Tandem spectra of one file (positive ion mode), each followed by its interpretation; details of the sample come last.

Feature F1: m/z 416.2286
380.1365 116
379.1361 376
216.1241 999
202.1093 460 C10H12N5+
185.0411 127
159.0664 105
128.1084 230
123.1188 233
115.0402 141 C5H7O3+
102.0924 159 C5H12NO+
Best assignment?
Tentative composition C21H30N5O4+. (p = 0.58). Observed at 156 s.

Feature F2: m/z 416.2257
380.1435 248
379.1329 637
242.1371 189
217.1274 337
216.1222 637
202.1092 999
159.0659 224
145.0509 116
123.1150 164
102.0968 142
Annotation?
The ion is C20H34NO8+. This scan alone may not settle the call. Observed at 157 s.

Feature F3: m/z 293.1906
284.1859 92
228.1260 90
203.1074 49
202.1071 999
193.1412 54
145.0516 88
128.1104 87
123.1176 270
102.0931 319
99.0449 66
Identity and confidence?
By mass alone: 123.1176 C9H15+. Formula: undetermined. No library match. Observed at 158 s.

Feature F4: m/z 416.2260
379.1361 438
241.1940 185
217.1241 128
216.1238 999 C10H18NO4+
202.1091 666
159.0685 238 C10H9NO+•
156.1026 251 C8H14NO2+
145.0523 169 C9H7NO+•
128.1099 250
115.0415 181 C8H5N+•
Which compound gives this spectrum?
Likely formula C20H33NO8 ([M+H]+, ion C20H34NO8+). This scan alone may not settle the call. (p = 0.87). Observed at 159 s.
Possible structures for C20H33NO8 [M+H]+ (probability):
- COC(=O)CCC(=O)OCCN1C(C)(C)CC(OC(=O)CCC(=O)O)CC1(C)C (in silico) (0.14)
- other (0.86)

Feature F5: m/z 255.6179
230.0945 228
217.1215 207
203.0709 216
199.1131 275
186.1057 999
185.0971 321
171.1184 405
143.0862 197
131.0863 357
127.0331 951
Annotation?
Formula: undetermined. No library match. Observed at 164 s.

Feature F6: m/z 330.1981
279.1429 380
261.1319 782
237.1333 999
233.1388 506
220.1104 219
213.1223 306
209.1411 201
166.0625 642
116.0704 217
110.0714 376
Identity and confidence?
By mass alone: 116.0704 C5H10NO2+, 110.0714 C5H8N3+. Often a marker: 110.0714 (histidine immonium); isomers are possible. Formula: undetermined. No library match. Observed at 165 s.

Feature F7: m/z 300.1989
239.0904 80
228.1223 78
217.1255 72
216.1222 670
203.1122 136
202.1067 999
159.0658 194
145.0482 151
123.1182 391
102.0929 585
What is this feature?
Reads as magnesium adduct ion (MgC12H31NO4Na+). (p = 0.56). Observed at 174 s.

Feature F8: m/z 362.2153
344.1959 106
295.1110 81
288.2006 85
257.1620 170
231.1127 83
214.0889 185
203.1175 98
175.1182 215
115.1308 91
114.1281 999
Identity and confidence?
By mass alone: 114.1281 C7H16N+. Formula: undetermined. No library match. Observed at 177 s.

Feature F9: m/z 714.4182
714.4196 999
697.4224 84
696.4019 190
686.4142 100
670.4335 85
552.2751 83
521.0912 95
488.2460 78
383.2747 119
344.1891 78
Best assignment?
Mass differences fit CO2 to 670.4335. Formula: undetermined. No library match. Observed at 183 s.

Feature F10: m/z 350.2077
250.1536 94
245.1495 174 C11H21N2O4+
228.1220 101
216.1232 619 C10H18NO4+
203.1103 106
202.1076 999 C9H16NO4+
159.0672 192 C10H9NO+•
145.0471 131
123.1165 243 C9H15+
115.0388 102 C5H7O3+
Annotation?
Tentative composition C18H28N3O4+. This scan alone may not settle the call. (p = 0.73). Observed at 183 s.

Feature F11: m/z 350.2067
245.1461 66
227.1371 80
216.1230 367 C10H18NO4+
203.1096 79
202.1079 999 C9H16NO4+
159.0653 201 C7H11O4+
145.0524 201 C9H7NO+•
143.0938 99
123.1165 168 C9H15+
114.1300 75
What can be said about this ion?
Tentative composition C18H28N3O4+. This scan alone may not settle the call. (p = 0.76). Observed at 184 s.

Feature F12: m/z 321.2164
321.2159 999 C18H29N2O3+ precursor
275.2131 63 C17H27N2O+ (loss of CH2O2)
234.1472 70
202.1019 57
174.0902 242
166.0857 222 C9H12NO2+
146.0593 283 C9H8NO+
121.0852 113
120.0820 676 C8H10N+
114.1298 219
Which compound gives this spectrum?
Tentative composition C18H29N2O3+. Class: Carboxylic acids and derivatives. (p = 0.69). Observed at 187 s.

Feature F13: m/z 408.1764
234.1110 294
232.0967 108 C13H14NO3+
232.0568 125 C7H10N3O6+
204.0654 300 C11H10NO3+
178.0535 124
167.0528 91
166.0504 999 C8H8NO3+
164.0323 100
152.1090 425
123.0457 78
What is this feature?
Tentative composition C19H26N3O7+. (p = 0.60). Observed at 189 s.

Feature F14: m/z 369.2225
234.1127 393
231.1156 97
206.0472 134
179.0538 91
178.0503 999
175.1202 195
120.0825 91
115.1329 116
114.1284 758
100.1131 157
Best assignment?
By mass alone: 114.1284 C7H16N+, 100.1131 C6H14N+. Formula: undetermined. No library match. Observed at 192 s.

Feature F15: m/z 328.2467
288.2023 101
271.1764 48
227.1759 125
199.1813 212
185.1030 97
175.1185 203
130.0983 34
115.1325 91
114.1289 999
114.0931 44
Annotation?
Tentative composition C18H34NO4+. This scan alone may not settle the call. Observed at 196 s.

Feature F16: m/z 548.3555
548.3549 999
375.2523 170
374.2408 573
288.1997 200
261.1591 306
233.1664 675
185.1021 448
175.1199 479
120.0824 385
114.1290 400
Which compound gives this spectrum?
Formula: undetermined. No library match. Observed at 202 s.

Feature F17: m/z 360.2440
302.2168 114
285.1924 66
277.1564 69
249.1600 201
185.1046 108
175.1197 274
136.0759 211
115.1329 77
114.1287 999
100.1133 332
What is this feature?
By mass alone: 114.1287 C7H16N+. Formula: undetermined. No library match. Observed at 205 s.

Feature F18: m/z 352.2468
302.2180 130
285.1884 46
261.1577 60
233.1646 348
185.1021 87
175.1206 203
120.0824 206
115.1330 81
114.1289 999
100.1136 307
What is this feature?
Tentative composition C20H34NO4+. This scan alone may not settle the call. (p = 0.55). Observed at 205 s.

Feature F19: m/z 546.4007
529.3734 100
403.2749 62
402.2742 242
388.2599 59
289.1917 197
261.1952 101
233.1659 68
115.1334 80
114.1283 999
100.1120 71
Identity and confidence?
By mass alone: 114.1283 C7H16N+, 100.1120 C6H14N+. Formula: undetermined. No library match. Observed at 211 s.

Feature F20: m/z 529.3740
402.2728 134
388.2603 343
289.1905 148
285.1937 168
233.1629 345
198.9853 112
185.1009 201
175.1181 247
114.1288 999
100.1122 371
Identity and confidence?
By mass alone: 114.1288 C7H16N+, 100.1122 C6H14N+. Formula: undetermined. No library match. Observed at 212 s.

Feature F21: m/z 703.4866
703.4866 999 C36H63N8O6+ precursor
530.3761 69
529.3755 218 C30H49N4O4+
403.2794 93
402.2747 338 C23H36N3O3+
289.1909 192 C17H25N2O2+
261.1960 59 C16H25N2O+
185.1036 60 C7H13N4O2+
175.1198 75 C6H15N4O2+
114.1292 373
Best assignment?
Tentative composition C36H63N8O6+. (p = 0.67). Observed at 212 s.
Possible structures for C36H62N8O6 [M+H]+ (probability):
- CCC(C)C(C(=O)NC(CCCN=C(N)N)C(=O)O)N(C)C(=O)C(CC(C)C)NC(=O)C(Cc1ccccc1)NC(=O)C(CC(C)C)N(C)C (0.17)
- other (0.83)

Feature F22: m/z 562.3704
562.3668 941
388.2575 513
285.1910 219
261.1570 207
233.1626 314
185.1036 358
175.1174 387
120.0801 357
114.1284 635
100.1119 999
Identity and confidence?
By mass alone: 120.0801 C8H10N+, 114.1284 C7H16N+, 100.1119 C6H14N+. Often a marker: 120.0801 (phenylalanine immonium); isomers are possible. Formula: undetermined. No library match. Observed at 212 s.

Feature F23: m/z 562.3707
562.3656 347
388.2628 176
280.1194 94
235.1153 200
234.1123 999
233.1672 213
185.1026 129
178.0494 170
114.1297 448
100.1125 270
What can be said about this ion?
By mass alone: 100.1125 C6H14N+. Formula: undetermined. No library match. Observed at 214 s.

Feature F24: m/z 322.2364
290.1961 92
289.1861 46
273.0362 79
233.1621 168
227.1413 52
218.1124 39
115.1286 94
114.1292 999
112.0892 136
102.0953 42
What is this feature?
Tentative composition C19H32NO3+. This scan alone may not settle the call. Observed at 216 s.

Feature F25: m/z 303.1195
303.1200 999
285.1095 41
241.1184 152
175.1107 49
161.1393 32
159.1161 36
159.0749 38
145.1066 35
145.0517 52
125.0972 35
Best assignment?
Tentative composition C15H20NaO5+. Observed at 232 s.

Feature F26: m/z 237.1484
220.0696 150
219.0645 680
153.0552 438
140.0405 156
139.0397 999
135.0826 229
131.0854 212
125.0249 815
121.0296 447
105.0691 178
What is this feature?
Likely formula C14H20O3 ([M+H]+, ion C14H21O3+). Observed at 234 s.

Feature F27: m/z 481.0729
251.0661 144
247.1061 178
234.0611 107
233.0101 118 C12H9OS2+
232.0185 128
231.0137 999
178.0611 150
159.1096 94
114.1305 90
114.0937 90
Identity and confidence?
Likely formula C20H20N2O8S2 ([M+H]+, ion C20H21N2O8S2+). (p = 0.74). Observed at 248 s.
Possible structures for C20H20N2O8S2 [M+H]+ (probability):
- Gliovirin, COc1ccc(C2SSC34CC56OC5C=CC(O)C6ON3C(=O)C2NC4=O)c(O)c1OC (0.17)
- COc1ccc(C2SC3NC(=O)C4(CC56OC5C=CC(O)C6ON4C3=O)S2)c(O)c1OC (0.06)
- other (0.77)

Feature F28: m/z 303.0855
303.0881 212 C16H15O6+ precursor
285.0728 129
260.0665 283
259.0609 999 C14H11O5+ (loss of C2H4O)
219.0289 215 C11H7O5+ (loss of C5H8O)
217.0731 138
213.0573 116
202.1124 144
175.1137 142
145.1004 102
Which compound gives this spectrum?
Tentative composition C16H15O6+. (p = 0.60). Observed at 248 s.

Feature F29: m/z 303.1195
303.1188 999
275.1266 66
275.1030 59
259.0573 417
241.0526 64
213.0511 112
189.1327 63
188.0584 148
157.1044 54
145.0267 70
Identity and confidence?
Mass differences fit CO to 275.1266. Formula: undetermined. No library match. Observed at 252 s.

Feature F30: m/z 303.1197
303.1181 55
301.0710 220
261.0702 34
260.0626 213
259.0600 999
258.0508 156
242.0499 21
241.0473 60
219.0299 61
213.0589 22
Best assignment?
Tentative composition C15H20NaO5+. This scan alone may not settle the call. Observed at 253 s.

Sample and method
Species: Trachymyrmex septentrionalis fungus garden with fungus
Instrument: maXis
Extract: dichloromethane-methanol 2:1
Material: fungus garden
Strain: JKS1884
Method: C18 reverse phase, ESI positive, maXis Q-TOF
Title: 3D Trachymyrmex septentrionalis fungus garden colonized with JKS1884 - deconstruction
